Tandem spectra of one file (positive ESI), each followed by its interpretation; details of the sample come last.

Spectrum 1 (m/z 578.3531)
> 227.128(999) C12H19O4+
> 189.112(983) C9H17O4+
> 125.096(963)
> 373.222(557) C19H33O7+
> 97.102(535) C7H13+
> 175.096(509) C8H15O4+
> 355.211(502) C19H31O6+
> 83.086(499) C6H11+
> 213.112(485) C11H17O4+
> 525.305(455) C28H45O9+ (loss of 2 H2O + NH3)
> 245.138(420) C12H21O5+
> 401.216(392) C20H33O8+
> 543.316(378) C28H47O10+ (loss of H2O + NH3)
> 387.238(377) C20H35O7+
> 111.081(345) C7H11O+
> 369.227(269) C20H33O6+
> 107.086(225) C8H11+
> 415.232(207) C21H35O8+
> 129.091(195) C7H13O2+
> 157.086(189) C8H13O3+
> 171.102(187) C9H15O3+
> 544.320(185)
> 228.131(182)
> 526.308(175)
> 374.225(152)
> 153.091(145) C9H13O2+
> 356.215(142)
> 231.122(138) C11H19O5+
What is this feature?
Tentative composition C28H52NO11+. tR 4.7 min.

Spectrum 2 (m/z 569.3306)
> 569.329(999) C28H50NaO10+ precursor
> 409.219(187) C20H34NaO7+
> 125.096(170)
> 381.225(165) C19H34NaO6+
> 227.127(105) C12H19O4+
> 97.102(97) C7H13+
> 107.087(82)
> 183.100(82) C8H16NaO3+
> 211.094(79) C9H16NaO4+
> 189.112(65) C9H17O4+
> 181.122(63) C11H17O2+
> 109.101(50) C8H13+
> 143.106(50) C8H15O2+
> 99.045(50)
> 83.086(49) C6H11+
> 410.223(48)
> 81.070(47) C6H9+
> 95.086(45) C7H11+
> 123.081(41)
> 153.091(41) C9H13O2+
> 95.050(38) C6H7O+
> 382.235(37) C21H34O6+•
> 101.061(36)
> 79.055(35) C6H7+
> 93.070(35) C7H9+
> 149.098(35)
> 121.103(34)
> 109.065(33) C7H9O+
What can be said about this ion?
Tentative composition C28H50NaO10+. tR 4.7 min.

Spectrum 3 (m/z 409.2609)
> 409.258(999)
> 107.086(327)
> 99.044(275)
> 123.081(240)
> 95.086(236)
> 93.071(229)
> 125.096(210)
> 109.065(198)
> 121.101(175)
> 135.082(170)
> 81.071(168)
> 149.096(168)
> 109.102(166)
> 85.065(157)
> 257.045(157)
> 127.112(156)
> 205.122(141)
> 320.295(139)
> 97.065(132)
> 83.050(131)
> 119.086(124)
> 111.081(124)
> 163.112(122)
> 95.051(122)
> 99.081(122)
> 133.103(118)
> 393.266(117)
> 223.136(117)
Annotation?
Low-mass fragments fit 149.096 C10H13O+, 127.112 C8H15O+, 121.101 C9H13+, 119.086 C9H11+, 111.081 C7H11O+, 109.102 C8H13+, 109.065 C7H9O+, 107.086 C8H11+, 99.081 C6H11O+, 99.044 C5H7O2+, 97.065 C6H9O+, 95.086 C7H11+, 85.065 C5H9O+, 83.050 C5H7O+, 81.071 C6H9+. Formula: undetermined. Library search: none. tR 4.7 min.

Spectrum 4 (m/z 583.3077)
> 583.308(999) C28H48NaO11+ precursor
> 395.203(151) C19H32NaO7+
> 125.096(96)
> 409.219(82) C20H34NaO7+
> 211.094(80) C9H16NaO4+
> 227.128(77) C12H19O4+
> 423.197(53)
> 107.086(47) C8H11+
> 97.102(47) C7H13+
> 189.112(46) C9H17O4+
> 83.086(45) C6H11+
> 197.081(45) C10H13O4+
> 183.100(43) C8H16NaO3+
> 213.115(40)
> 396.207(34)
> 111.081(33) C7H11O+
> 81.070(29) C6H9+
> 437.214(26) C21H34NaO8+
> 123.044(25) C7H7O2+
> 109.101(25) C8H13+
> 143.107(24) C8H15O2+
> 99.045(23) C5H7O2+
> 95.086(22) C7H11+
> 93.071(22)
> 149.096(20) C10H13O+
> 109.065(19) C7H9O+
> 175.097(19) C8H15O4+
> 123.082(18)
What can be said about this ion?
Tentative composition C28H48NaO11+. Confidence 0.57. tR 4.7 min.

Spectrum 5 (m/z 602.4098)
> 171.138(999) C10H19O2+
> 227.127(182) C12H19O4+
> 89.060(145) C4H9O2+
> 172.141(127)
> 569.294(112)
> 125.096(112)
> 213.115(94)
> 133.086(92) C6H13O3+
> 189.112(88) C9H17O4+
> 123.081(76)
> 107.086(62) C8H11+
> 97.102(60) C7H13+
> 95.086(55) C7H11+
> 413.217(54)
> 399.200(54)
> 170.120(50)
> 99.044(49) C5H7O2+
> 83.087(47)
> 153.093(47)
> 81.071(46)
> 383.207(45)
> 245.142(44)
> 93.070(42) C7H9+
> 139.075(42) C8H11O2+
> 111.081(40)
> 109.101(39)
> 175.099(37)
> 79.055(34)
What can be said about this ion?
[M+NH4]+ of C28H56O12; best candidate, uncertain: CCCCCCCC(=O)OCCOCCOCCOCCOCCOCCOCCOCCOCCOCCO. A better scan would help confirm this. Confidence 0.52. tR 4.6 min.
Ranked candidates for C28H56O12 [M+NH4]+: 0.52 CCCCCCCC(=O)OCCOCCOCCOCCOCCOCCOCCOCCOCCOCCO; 0.15 CCCCC(CC)C(=O)OCCOCCOCCOCCOCCOCCOCCOCCOCCOCCO; 0.33 none of these

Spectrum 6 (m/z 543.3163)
> 125.096(999)
> 101.060(670) C5H9O2+
> 189.112(565) C9H17O4+
> 97.102(516) C7H13+
> 227.127(504) C12H19O4+
> 107.086(467) C8H11+
> 83.087(449)
> 111.082(394)
> 99.044(370) C5H7O2+
> 81.070(317) C6H9+
> 175.099(301)
> 95.086(298) C7H11+
> 143.109(290)
> 109.101(280) C8H13+
> 109.065(269) C7H9O+
> 93.071(250)
> 123.080(247)
> 95.050(246) C6H7O+
> 213.115(234)
> 133.101(221) C10H13+
> 83.050(217) C5H7O+
> 155.107(209) C9H15O2+
> 153.091(202) C9H13O2+
> 139.075(194) C8H11O2+
> 147.117(190) C11H15+
> 121.101(189) C9H13+
> 151.114(187)
> 127.112(181) C8H15O+
Identity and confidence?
Tentative composition C28H47O10+. Confidence 0.88. tR 4.7 min.

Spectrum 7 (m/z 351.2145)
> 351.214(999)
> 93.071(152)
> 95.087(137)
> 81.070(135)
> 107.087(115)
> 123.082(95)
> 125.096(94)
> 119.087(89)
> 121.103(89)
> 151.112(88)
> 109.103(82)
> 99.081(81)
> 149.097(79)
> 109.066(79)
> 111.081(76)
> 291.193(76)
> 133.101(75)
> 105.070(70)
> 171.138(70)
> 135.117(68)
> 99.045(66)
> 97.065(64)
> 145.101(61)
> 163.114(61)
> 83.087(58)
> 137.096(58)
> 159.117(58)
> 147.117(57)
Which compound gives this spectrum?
Tentative composition C18H32NaO5+. tR 4.6 min.

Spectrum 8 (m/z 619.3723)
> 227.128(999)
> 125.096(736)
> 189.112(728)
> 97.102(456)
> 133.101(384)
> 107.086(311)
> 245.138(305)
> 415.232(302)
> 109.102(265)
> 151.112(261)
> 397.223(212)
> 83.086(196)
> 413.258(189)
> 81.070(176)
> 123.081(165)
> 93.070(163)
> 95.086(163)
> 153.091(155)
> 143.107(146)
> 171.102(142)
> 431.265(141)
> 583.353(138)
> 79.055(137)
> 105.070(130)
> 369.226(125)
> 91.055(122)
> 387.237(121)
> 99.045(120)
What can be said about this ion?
Neutral losses: 2 H2O to 583.353. Low-mass fragments fit 171.102 C9H15O3+, 143.107 C8H15O2+, 133.101 C10H13+, 109.102 C8H13+, 107.086 C8H11+, 105.070 C8H9+, 99.045 C5H7O2+, 97.102 C7H13+, 95.086 C7H11+, 93.070 C7H9+, 91.055 C7H7+, 83.086 C6H11+, 81.070 C6H9+, 79.055 C6H7+. Formula: undetermined. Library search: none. tR 4.7 min.

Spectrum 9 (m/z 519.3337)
> 519.330(999) C30H47O7+ precursor
> 125.096(157)
> 107.086(92) C8H11+
> 403.245(92)
> 81.070(90) C6H9+
> 461.289(89) C27H41O6+ (loss of C3H6O)
> 95.086(89) C7H11+
> 109.101(69) C8H13+
> 109.065(62) C7H9O+
> 93.070(60) C7H9+
> 97.102(60) C7H13+
> 123.080(59)
> 133.101(58) C10H13+
> 143.107(57) C8H15O2+
> 149.096(55) C10H13O+
> 95.050(54) C6H7O+
> 99.045(52) C5H7O2+
> 153.091(49) C9H13O2+
> 121.103(46)
> 135.082(46)
> 217.146(45)
> 336.293(45)
> 119.087(45) C9H11+
> 111.082(44)
> 97.066(43)
> 363.218(43) C21H31O5+
> 141.092(42) C8H13O2+
> 135.118(41)
Annotation?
Tentative composition C30H47O7+. A better scan would help confirm this. Confidence 0.70. tR 4.6 min.

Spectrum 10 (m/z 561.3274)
> 125.096(999)
> 227.127(918) C12H19O4+
> 189.112(902) C9H17O4+
> 97.102(636) C7H13+
> 83.086(607) C6H11+
> 175.096(544) C8H15O4+
> 213.112(502) C11H17O4+
> 373.222(387) C19H33O7+
> 355.211(373) C19H31O6+
> 111.081(351) C7H11O+
> 245.138(313) C12H21O5+
> 525.305(305) C28H45O9+ (loss of 2 H2O)
> 401.217(269) C20H33O8+
> 387.238(259) C20H35O7+
> 369.227(235) C20H33O6+
> 107.086(216) C8H11+
> 543.316(216) C28H47O10+ (loss of H2O)
> 157.086(189) C8H13O3+
> 171.101(183) C9H15O3+
> 129.091(177) C7H13O2+
> 143.107(147) C8H15O2+
> 153.091(140) C9H13O2+
> 415.232(135) C21H35O8+
> 139.075(129) C8H11O2+
> 228.131(126)
> 231.122(123) C11H19O5+
> 526.309(115)
> 383.206(111) C20H31O7+
What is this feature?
Tentative composition C28H49O11+. tR 4.7 min.

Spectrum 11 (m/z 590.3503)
> 227.128(999) C12H19O4+
> 125.096(875)
> 189.112(769) C9H17O4+
> 97.102(492) C7H13+
> 123.081(433)
> 245.138(354) C12H21O5+
> 555.313(293)
> 83.086(270) C6H11+
> 107.086(248) C8H11+
> 413.216(246) C21H33O8+
> 369.227(241) C20H33O6+
> 213.112(237) C11H17O4+
> 228.131(236)
> 81.070(234) C6H9+
> 95.086(231) C7H11+
> 385.221(180) C20H33O7+
> 171.102(173) C9H15O3+
> 137.060(167) C8H9O2+
> 153.091(166) C9H13O2+
> 109.102(155) C8H13+
> 139.077(148)
> 143.109(148)
> 175.099(138) C11H13NO+•
> 79.055(134) C6H7+
> 187.097(131) C9H15O4+
> 93.070(127) C7H9+
> 111.082(123)
> 141.091(122) C8H13O2+
Annotation?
Tentative composition C29H52NO11+. Confidence 0.67. tR 4.7 min.

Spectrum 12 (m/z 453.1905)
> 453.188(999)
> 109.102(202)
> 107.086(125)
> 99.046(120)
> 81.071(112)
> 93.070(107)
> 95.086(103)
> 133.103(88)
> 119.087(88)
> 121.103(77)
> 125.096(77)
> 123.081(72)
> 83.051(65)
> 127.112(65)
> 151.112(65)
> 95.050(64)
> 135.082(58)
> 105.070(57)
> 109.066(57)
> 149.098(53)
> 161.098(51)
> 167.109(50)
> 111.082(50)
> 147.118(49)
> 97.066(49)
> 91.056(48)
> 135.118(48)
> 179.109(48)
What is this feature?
Low-mass fragments fit 151.112 C10H15O+, 127.112 C8H15O+, 109.102 C8H13+, 107.086 C8H11+, 105.070 C8H9+, 95.086 C7H11+, 95.050 C6H7O+, 93.070 C7H9+, 81.071 C6H9+. Formula: undetermined. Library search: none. tR 4.6 min.

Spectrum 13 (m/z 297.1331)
> 133.065(999) C9H9O+
> 134.068(122)
> 95.086(36)
> 81.070(33)
> 107.086(28)
> 105.070(27)
> 109.101(23)
> 81.034(23)
> 111.044(23)
> 123.080(23)
> 129.055(22)
> 121.101(21)
> 83.050(21)
> 93.070(20)
Identity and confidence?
Likely formula C15H20O6 ([M+H]+, ion C15H21O6+). Confidence 0.75. tR 4.7 min.

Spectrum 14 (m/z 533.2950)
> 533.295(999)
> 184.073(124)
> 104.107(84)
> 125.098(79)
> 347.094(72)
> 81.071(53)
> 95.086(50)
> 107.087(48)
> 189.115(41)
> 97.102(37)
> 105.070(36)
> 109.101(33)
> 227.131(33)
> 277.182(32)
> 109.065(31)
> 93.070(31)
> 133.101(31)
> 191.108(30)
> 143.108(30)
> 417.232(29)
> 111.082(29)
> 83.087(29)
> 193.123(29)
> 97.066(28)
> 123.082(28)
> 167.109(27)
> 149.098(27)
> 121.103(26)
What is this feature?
Low-mass fragments fit 133.101 C10H13+, 109.101 C8H13+, 109.065 C7H9O+, 105.070 C8H9+, 104.107 C5H14NO+, 97.102 C7H13+, 95.086 C7H11+, 93.070 C7H9+, 81.071 C6H9+. Possible markers: 104.107 (choline). Formula: undetermined. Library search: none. tR 4.6 min.

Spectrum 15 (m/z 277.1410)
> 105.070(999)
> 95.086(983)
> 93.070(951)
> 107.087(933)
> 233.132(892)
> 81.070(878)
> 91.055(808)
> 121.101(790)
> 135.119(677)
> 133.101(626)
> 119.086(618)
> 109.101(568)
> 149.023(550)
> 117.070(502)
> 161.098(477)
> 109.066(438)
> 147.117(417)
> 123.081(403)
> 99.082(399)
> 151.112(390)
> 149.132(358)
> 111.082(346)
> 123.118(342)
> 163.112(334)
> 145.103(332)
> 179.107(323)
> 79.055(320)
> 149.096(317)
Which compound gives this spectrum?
Low-mass fragments fit 149.132 C11H17+, 149.096 C10H13O+, 147.117 C11H15+, 133.101 C10H13+, 121.101 C9H13+, 119.086 C9H11+, 109.101 C8H13+, 105.070 C8H9+, 95.086 C7H11+, 93.070 C7H9+, 91.055 C7H7+, 81.070 C6H9+, 79.055 C6H7+. Possible markers: 91.055 (benzyl or tropylium). Formula: undetermined. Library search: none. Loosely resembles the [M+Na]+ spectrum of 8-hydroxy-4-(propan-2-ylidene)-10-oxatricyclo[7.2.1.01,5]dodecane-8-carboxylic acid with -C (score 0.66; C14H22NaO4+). tR 4.7 min.

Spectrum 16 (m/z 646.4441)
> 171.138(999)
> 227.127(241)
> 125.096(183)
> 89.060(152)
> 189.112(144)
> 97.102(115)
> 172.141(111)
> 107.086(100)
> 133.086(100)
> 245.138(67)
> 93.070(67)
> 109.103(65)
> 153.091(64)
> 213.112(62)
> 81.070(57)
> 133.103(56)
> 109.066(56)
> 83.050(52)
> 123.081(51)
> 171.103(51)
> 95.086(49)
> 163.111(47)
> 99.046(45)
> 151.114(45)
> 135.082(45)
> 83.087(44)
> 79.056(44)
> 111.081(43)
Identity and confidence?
Low-mass fragments fit 133.086 C6H13O3+, 107.086 C8H11+, 97.102 C7H13+, 93.070 C7H9+, 89.060 C4H9O2+, 83.050 C5H7O+, 81.070 C6H9+. Possible markers: 89.060 (polyethylene glycol unit). Formula: undetermined. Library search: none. tR 4.6 min.

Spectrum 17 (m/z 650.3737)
> 227.127(999) C12H19O4+
> 189.112(558) C9H17O4+
> 125.096(511)
> 445.242(302) C22H37O9+
> 97.102(275) C7H13+
> 427.232(260) C22H35O8+
> 415.232(248) C21H35O8+
> 173.117(189) C9H17O3+
> 569.332(182) C30H49O10+ (loss of CH7NO3)
> 109.101(179) C8H13+
> 397.222(178) C21H33O7+
> 399.238(174) C21H35O7+
> 228.131(171)
> 171.104(165) C12H13N+•
> 107.086(132) C8H11+
> 335.182(126)
> 245.142(124) C15H19NO2+•
> 615.338(111) C31H51O12+ (loss of H2O + NH3)
> 184.073(101) C9H12O4+•
> 155.109(101)
> 446.245(94)
> 83.086(91) C6H11+
> 95.086(86) C7H11+
> 190.115(86)
> 93.071(85)
> 153.093(84)
> 81.070(74) C6H9+
> 251.126(73)
Annotation?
Tentative composition C31H56NO13+. tR 4.7 min.

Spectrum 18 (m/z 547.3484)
> 125.096(999)
> 189.112(742) C9H17O4+
> 97.102(670) C7H13+
> 387.237(516) C20H35O7+
> 227.128(242) C12H19O4+
> 369.227(239) C20H33O6+
> 107.086(232) C8H11+
> 359.242(218) C19H35O6+
> 143.107(209) C8H15O2+
> 245.138(191) C12H21O5+
> 83.086(188) C6H11+
> 217.143(174) C11H21O4+
> 79.055(146) C6H7+
> 388.241(143)
> 529.337(129) C28H49O9+ (loss of H2O)
> 171.101(117) C9H15O3+
> 153.091(115) C9H13O2+
> 81.070(104) C6H9+
> 199.133(104) C11H19O3+
> 126.100(93)
> 511.326(93) C28H47O8+ (loss of 2 H2O)
> 190.115(86)
> 370.230(71)
> 98.105(57)
> 135.080(53)
> 360.245(51)
> 267.195(50) C16H27O3+
> 95.086(42) C7H11+
What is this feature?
Likely formula C28H50O10 ([M+H]+, ion C28H51O10+). Confidence 0.85. tR 4.7 min.

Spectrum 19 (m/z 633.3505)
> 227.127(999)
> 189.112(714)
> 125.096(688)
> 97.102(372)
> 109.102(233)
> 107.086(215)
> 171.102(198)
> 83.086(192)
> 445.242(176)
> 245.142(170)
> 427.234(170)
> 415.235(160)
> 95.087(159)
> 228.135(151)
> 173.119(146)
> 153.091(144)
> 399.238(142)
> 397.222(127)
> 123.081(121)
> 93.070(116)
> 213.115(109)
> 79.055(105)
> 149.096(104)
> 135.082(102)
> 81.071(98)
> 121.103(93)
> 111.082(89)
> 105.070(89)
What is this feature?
Low-mass fragments fit 171.102 C9H15O3+, 149.096 C10H13O+, 109.102 C8H13+, 107.086 C8H11+, 105.070 C8H9+, 97.102 C7H13+, 93.070 C7H9+, 83.086 C6H11+, 79.055 C6H7+. Formula: undetermined. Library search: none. tR 4.7 min.

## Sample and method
Listed for the study as a whole: Homo sapiens, environmental samples
Instrument: Orbitrap (Q-Exactive)
Study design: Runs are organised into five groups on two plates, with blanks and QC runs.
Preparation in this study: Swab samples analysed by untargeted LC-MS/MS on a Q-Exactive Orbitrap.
Material: swab
MassIVE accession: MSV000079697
